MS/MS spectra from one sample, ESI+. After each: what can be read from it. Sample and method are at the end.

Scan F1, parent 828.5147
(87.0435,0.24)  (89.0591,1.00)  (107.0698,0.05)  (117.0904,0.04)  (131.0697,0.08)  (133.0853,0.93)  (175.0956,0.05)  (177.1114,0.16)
[M+NH4]+ of C36H74O19; best candidate, uncertain: OCCOCCOCCOCCOCCOCCOCCOCCOCCOCCOCCOCCOCCOCCOCCOCCOCCOCCO. Class: Organooxygen compounds. RT 276 s.
Assigned peaks: 87.0435 = C4H7O2+; 89.0591 = C4H9O2+; 107.0698 = C4H11O3+; 131.0697 = C6H11O3+; 133.0853 = C6H13O3+; 175.0956 = C8H15O4+; 177.1114 = C8H17O4+
Structure candidates for C36H74O19 [M+NH4]+, most likely first: OCCOCCOCCOCCOCCOCCOCCOCCOCCOCCOCCOCCOCCOCCOCCOCCOCCOCCO: 0.70; none of these: 0.30

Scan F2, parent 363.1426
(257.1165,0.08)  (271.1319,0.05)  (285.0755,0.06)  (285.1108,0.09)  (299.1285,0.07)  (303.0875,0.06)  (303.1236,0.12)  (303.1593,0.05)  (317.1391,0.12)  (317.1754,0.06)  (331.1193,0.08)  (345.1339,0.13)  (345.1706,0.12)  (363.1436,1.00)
Best ion formula, uncertain: C19H23O7+. Another ion of the same compound would help confirm this. RT 312 s.

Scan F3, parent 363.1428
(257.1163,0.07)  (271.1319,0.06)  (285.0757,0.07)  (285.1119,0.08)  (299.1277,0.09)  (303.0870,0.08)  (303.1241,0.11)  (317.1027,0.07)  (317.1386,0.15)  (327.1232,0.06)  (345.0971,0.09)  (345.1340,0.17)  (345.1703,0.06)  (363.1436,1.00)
Best ion formula, uncertain: C19H23O7+. RT 274 s.

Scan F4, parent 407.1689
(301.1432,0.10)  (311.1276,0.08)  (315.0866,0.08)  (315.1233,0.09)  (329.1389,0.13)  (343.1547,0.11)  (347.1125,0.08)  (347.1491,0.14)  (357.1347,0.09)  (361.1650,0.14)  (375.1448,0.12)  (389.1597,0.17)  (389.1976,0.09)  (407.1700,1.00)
Ion C21H27O8+, likely [M+H]+ of C21H26O8; structure open. RT 334 s.

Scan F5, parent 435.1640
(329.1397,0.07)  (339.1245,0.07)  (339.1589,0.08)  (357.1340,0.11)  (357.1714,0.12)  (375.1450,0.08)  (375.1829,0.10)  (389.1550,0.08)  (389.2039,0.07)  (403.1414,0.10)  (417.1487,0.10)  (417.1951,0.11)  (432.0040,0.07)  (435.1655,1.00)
The ion is C22H27O9+. This scan alone may not settle the call. RT 343 s.

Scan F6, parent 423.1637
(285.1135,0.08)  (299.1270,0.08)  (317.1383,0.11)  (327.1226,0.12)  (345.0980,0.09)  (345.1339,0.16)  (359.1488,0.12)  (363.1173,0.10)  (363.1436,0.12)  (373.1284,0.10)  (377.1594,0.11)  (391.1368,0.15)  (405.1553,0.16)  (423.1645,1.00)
Best ion formula, uncertain: C21H27O9+. RT 306 s.

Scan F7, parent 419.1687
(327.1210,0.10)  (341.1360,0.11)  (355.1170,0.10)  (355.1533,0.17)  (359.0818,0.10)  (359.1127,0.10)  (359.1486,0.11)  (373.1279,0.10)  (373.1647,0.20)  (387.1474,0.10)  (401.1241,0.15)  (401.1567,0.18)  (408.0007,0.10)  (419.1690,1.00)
Best ion formula, uncertain: C22H27O8+. RT 292 s.

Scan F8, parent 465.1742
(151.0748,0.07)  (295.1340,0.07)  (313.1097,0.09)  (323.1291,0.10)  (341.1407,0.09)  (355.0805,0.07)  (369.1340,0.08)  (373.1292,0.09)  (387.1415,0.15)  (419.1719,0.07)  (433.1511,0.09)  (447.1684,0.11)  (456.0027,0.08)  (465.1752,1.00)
Best ion formula, uncertain: C23H29O10+. This scan alone may not settle the call. RT 317 s.

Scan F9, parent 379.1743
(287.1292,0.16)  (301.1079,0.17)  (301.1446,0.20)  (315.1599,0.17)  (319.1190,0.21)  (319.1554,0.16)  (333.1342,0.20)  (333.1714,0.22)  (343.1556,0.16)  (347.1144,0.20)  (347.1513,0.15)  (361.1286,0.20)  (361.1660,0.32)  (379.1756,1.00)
The ion is C20H27O7+. This scan alone may not settle the call. RT 319 s.

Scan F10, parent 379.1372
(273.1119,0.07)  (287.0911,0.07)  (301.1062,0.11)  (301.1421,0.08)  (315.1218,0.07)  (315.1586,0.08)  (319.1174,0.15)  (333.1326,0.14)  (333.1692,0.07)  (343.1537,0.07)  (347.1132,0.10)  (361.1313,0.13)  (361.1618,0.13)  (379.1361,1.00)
The ion is C19H23O8+. This scan alone may not settle the call. RT 293 s.
Assigned peaks: 273.1119 = C16H17O4+ (C3H6O4 lost); 287.0911 = C16H15O5+ (C3H8O3 lost); 301.1062 = C17H17O5+ (C2H6O3 lost); 301.1421 = C18H21O4+ (CH2O4 lost); 315.1218 = C18H19O5+ (CH2O2 + H2O lost); 333.1326 = C18H21O6+ (CH2O2 lost); 379.1361 = precursor

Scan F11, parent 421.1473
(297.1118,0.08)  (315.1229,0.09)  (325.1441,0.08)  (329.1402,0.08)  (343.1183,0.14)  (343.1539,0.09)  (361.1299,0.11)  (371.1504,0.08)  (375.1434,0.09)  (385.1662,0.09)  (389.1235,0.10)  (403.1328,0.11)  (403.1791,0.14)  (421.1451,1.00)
The ion is C21H25O9+. This scan alone may not settle the call. RT 304 s.

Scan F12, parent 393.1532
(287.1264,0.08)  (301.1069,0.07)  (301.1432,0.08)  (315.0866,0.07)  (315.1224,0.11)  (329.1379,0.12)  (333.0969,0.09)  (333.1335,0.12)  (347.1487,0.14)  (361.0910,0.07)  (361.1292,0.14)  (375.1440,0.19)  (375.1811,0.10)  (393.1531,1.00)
Best ion formula, uncertain: C20H25O8+. RT 307 s.

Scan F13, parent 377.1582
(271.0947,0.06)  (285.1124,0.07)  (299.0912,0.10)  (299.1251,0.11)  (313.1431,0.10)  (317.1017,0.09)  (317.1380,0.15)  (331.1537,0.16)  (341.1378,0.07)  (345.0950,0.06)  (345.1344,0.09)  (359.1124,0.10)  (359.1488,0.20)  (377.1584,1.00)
Ion C20H25O7+, likely [M+H]+ of C20H24O7; structure open. RT 305 s.

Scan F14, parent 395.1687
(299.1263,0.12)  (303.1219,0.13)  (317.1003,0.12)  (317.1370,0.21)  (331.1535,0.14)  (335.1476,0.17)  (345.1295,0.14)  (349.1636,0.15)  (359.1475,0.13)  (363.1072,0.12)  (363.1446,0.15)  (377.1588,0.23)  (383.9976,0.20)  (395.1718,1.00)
Losses from the precursor: 2 H2O to 359.1475, CH2O2 to 349.1636, C2H4O2 to 335.1476. No formula scored well. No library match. RT 317 s.

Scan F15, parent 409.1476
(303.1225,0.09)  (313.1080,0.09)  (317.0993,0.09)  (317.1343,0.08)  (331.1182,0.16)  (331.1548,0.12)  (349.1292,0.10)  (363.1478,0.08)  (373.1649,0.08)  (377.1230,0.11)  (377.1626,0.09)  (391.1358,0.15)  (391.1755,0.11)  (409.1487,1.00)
The ion is C20H25O9+. This scan alone may not settle the call. RT 313 s.

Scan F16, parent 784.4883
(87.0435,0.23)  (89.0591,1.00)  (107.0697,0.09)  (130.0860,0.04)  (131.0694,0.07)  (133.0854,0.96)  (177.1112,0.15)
Likely HO-PEG17-OH, OCCOCCOCCOCCOCCOCCOCCOCCOCCOCCOCCOCCOCCOCCOCCOCCOCCO (C34H70O18, [M+NH4]+). Class: Organooxygen compounds. RT 268 s.
Assigned peaks: 87.0435 = C4H7O2+; 89.0591 = C4H9O2+ from *CCOCCO; 107.0697 = C4H11O3+ from *OCCOCCO; 131.0694 = C6H11O3+; 133.0854 = C6H13O3+ from *CCOCCOCCO; 177.1112 = C8H17O4+ from *CCOCCOCCOCCO
Structure candidates for C34H70O18 [M+NH4]+, most likely first: HO-PEG17-OH, OCCOCCOCCOCCOCCOCCOCCOCCOCCOCCOCCOCCOCCOCCOCCOCCOCCO: 0.87; none of these: 0.13

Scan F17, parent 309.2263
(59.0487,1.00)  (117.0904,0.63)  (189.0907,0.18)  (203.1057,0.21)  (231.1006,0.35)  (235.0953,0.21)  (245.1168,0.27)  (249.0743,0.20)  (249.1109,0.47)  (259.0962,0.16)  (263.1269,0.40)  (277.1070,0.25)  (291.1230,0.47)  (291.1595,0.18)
The ion is C15H33O6+. This scan alone may not settle the call. RT 294 s.

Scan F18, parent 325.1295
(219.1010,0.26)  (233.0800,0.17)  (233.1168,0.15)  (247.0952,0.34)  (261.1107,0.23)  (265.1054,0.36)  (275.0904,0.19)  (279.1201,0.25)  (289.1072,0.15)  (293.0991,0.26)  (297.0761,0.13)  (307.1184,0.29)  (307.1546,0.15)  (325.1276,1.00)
Losses from the precursor: H2O to 307.1184, 2 H2O to 289.1072. No formula scored well. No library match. RT 269 s.

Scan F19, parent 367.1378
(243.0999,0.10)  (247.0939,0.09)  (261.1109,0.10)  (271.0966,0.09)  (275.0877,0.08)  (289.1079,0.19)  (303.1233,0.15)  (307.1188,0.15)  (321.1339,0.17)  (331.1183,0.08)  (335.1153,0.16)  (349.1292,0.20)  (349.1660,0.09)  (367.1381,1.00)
Ion C18H23O8+, likely [M+H]+ of C18H22O8; structure open. RT 271 s.

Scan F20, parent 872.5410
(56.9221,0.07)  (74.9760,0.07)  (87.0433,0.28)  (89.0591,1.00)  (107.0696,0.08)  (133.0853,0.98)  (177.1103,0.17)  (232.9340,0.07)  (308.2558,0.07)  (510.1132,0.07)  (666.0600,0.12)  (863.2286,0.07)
Likely OCCOCCOCCOCCOCCOCCOCCOCCOCCOCCOCCOCCOCCOCCOCCOCCOCCOCCOCCO (C38H78O20, [M+NH4]+). Class: Organooxygen compounds. RT 284 s.
Assigned peaks: 87.0433 = C4H7O2+; 89.0591 = C4H9O2+ from *CCOCCO; 107.0696 = C4H11O3+ from *OCCOCCO; 133.0853 = C6H13O3+ from *CCOCCOCCO
Structure candidates for C38H78O20 [M+NH4]+, most likely first: OCCOCCOCCOCCOCCOCCOCCOCCOCCOCCOCCOCCOCCOCCOCCOCCOCCOCCOCCO: 0.72; none of these: 0.28

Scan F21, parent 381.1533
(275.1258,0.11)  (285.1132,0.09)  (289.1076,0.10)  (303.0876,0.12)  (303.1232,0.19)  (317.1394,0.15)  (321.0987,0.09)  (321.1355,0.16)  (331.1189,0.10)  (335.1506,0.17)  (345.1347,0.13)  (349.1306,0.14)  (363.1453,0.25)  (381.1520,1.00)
Best ion formula, uncertain: C19H25O8+. RT 285 s.

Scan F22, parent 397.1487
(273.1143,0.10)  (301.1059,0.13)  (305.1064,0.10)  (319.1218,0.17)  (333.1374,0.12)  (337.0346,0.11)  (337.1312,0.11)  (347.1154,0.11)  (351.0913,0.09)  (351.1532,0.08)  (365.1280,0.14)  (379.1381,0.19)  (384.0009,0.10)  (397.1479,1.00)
Best ion formula, uncertain: C19H25O9+. RT 275 s.

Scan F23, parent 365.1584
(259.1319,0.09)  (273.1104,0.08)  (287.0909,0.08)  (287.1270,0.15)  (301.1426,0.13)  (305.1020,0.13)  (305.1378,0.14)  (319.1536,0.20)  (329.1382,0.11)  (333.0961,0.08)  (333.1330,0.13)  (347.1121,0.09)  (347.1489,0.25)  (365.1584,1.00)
Ion C19H25O7+, likely [M+H]+ of C19H24O7; structure open. RT 306 s.
Assigned peaks: 259.1319 = C16H19O3+ (C3H6O4 lost); 273.1104 = C16H17O4+ (C3H8O3 lost); 287.0909 = C16H15O5+ (C3H10O2 lost); 287.1270 = C17H19O4+ (C2H6O3 lost); 301.1426 = C18H21O4+ (CH2O2 + H2O lost); 305.1378 = C17H21O5+ (C2H4O2 lost); 319.1536 = C18H23O5+ (CH2O2 lost); 365.1584 = precursor

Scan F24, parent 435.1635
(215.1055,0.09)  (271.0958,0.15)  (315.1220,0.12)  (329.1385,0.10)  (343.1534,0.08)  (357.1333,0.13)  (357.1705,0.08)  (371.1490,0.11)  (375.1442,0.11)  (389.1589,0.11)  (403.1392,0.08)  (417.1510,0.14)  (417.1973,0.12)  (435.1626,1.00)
The ion is C22H27O9+. This scan alone may not settle the call. RT 318 s.

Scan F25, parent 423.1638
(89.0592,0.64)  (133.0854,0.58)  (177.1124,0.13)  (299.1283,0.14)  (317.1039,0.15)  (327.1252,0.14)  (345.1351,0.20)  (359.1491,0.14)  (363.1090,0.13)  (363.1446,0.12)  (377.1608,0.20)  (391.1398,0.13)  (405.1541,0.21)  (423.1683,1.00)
By mass alone: 133.0854 C6H13O3+, 89.0592 C4H9O2+. No formula scored well. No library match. RT 278 s.

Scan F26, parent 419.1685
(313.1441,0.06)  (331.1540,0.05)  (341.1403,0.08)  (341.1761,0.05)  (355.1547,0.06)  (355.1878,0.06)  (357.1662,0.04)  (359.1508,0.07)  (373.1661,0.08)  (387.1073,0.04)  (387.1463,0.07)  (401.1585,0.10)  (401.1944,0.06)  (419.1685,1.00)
Best ion formula, uncertain: C22H27O8+. This scan alone may not settle the call. RT 345 s.

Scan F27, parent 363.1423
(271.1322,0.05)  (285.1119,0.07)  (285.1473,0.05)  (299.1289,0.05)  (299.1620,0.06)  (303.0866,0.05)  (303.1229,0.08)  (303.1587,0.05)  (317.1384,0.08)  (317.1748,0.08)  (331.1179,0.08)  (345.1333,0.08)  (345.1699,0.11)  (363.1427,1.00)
Ion C19H23O7+, likely [M+H]+ of C19H22O7; structure open. RT 342 s.

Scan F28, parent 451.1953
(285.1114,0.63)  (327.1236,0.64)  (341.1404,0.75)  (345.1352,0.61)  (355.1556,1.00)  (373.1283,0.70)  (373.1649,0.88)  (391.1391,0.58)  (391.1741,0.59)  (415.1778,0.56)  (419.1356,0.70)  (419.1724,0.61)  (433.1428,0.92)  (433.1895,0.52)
Best ion formula, uncertain: C23H31O9+. RT 341 s.

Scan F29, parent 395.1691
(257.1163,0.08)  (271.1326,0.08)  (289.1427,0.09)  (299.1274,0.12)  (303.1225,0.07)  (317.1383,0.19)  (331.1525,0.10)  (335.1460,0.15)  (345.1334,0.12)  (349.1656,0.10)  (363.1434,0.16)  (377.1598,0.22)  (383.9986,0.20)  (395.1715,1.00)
Losses from the precursor: CH2O2 + H2O to 331.1525. No formula scored well. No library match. RT 345 s.

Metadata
MS platform: Q Exactive
Run type: blank
Study: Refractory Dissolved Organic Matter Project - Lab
Keywords: dissolved organic matter
Repository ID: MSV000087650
